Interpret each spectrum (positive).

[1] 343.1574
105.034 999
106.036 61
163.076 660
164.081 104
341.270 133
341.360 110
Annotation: [M+H]+ of C20H22O5; best candidate, uncertain: Di(propylene glycol) dibenzoate, CC(COCC(C)OC(=O)c1ccccc1)OC(=O)c1ccccc1. (p = 0.60). RT 9.8 min.
Peak assignments: 163.076 C10H11O2+; 105.034 C7H5O+
Ranked candidates for C20H22O5 [M+H]+: Di(propylene glycol) dibenzoate, CC(COCC(C)OC(=O)c1ccccc1)OC(=O)c1ccccc1 (0.60); 2-(2-benzoyloxypropoxy)propyl benzoate, CC(COC(=O)c1ccccc1)OCC(C)OC(=O)c1ccccc1 (0.11); 3-(3-benzoyloxypropoxy)propyl benzoate, O=C(OCCCOCCCOC(=O)c1ccccc1)c1ccccc1 (0.10); 2-(1-benzoyloxypropan-2-yloxy)propyl benzoate, CC(COC(=O)c1ccccc1)OC(C)COC(=O)c1ccccc1 (0.09); something else (0.10)

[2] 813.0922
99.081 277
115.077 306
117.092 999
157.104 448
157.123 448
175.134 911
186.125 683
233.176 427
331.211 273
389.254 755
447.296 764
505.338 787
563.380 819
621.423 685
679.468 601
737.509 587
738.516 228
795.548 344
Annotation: Small ions: 115.077 C6H11O2+. No formula scored well. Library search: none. RT 9.8 min.

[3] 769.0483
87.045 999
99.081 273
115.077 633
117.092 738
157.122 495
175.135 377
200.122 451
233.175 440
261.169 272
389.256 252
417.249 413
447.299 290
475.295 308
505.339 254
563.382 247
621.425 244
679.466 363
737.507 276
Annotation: Small ions: 87.045 C4H7O2+. No formula scored well. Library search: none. RT 9.8 min.

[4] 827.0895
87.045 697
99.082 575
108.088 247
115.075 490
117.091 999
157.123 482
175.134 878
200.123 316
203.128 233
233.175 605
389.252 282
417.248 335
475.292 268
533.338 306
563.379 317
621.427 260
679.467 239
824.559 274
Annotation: Small ions: 87.045 C4H7O2+. No formula scored well. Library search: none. RT 10.2 min.

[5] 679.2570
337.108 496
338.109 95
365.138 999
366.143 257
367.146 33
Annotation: Formula candidates: C33H43O15+ (score 0.34, explains 86%). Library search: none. RT 10.2 min.

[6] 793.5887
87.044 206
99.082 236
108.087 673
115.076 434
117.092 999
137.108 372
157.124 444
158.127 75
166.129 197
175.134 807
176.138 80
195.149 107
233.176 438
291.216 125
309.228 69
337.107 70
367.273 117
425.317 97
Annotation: Small ions: 137.108 C8H13N2+, 87.044 C4H7O2+. No formula scored well. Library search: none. RT 9.8 min.

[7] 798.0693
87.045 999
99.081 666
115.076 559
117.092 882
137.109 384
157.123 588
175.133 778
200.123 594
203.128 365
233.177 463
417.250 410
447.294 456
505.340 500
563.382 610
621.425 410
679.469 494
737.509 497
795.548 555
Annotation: Small ions: 137.109 C8H13N2+, 87.045 C4H7O2+. No formula scored well. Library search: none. RT 10.0 min.

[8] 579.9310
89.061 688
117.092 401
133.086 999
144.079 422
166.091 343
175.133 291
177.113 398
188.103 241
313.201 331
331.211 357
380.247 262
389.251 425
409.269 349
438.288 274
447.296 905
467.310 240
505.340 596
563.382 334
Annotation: Small ions: 89.061 C4H9O2+. Possible markers: 89.061 (polyethylene glycol unit). No formula scored well. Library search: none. RT 10.3 min.

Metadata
Sample origin: Homo sapiens
MS platform: maXis
Study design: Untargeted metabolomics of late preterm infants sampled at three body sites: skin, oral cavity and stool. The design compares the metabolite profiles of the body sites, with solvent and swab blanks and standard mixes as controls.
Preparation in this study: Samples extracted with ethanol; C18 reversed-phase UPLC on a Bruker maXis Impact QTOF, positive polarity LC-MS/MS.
Method: C18 RP-UPLC maXis Impact positive mode
Clinical group: healthy late preterm infant
Material: oral cavity swab
Keywords: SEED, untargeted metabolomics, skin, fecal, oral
